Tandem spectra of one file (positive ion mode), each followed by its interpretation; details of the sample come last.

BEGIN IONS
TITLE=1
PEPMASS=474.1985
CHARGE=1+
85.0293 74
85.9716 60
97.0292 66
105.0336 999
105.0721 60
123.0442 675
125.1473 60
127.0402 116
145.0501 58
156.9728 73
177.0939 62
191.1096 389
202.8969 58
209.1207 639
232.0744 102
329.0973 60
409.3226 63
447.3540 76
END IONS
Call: Fragments with one fitting formula: 123.0442 C7H7O2+, 97.0292 C5H5O2+, 85.0293 C4H5O2+. Retention 3.5 min.

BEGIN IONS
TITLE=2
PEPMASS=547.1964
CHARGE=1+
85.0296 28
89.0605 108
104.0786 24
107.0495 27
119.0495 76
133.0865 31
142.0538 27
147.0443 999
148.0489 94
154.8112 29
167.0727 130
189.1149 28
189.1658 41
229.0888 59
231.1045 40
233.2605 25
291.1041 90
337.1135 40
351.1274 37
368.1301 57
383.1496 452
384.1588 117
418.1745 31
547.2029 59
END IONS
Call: Ion C31H31O9+, likely [M+H]+ of C31H30O9; structure open. Estimated probability 0.73. Retention 3.5 min.
Fragment ions: 547.2029 precursor; 384.1588 C22H24O6+•; 383.1496 C22H23O6+ (C9H8O3 lost); 147.0443 C9H7O2+; 119.0495 C8H7O+

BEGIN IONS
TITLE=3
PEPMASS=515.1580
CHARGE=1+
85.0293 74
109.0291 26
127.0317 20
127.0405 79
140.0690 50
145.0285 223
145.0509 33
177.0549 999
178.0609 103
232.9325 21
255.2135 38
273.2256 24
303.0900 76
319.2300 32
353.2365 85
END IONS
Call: Ion formula probably C26H27O11+. A better scan would help confirm this. Estimated probability 0.72. Retention 3.5 min.
Fragment ions: 177.0549 C10H9O3+; 145.0285 C9H5O2+; 85.0293 C4H5O2+

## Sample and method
Source: Zea mays with Bacillus subtilis
Mass spectrometer: Q-Exactive
Preparation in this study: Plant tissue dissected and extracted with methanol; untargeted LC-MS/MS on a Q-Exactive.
Material: corn plant tissue
Extract: methanol
Treatment: Bacillus subtilis inoculation
Title: Corn-Bacillus Interaction V
Tags: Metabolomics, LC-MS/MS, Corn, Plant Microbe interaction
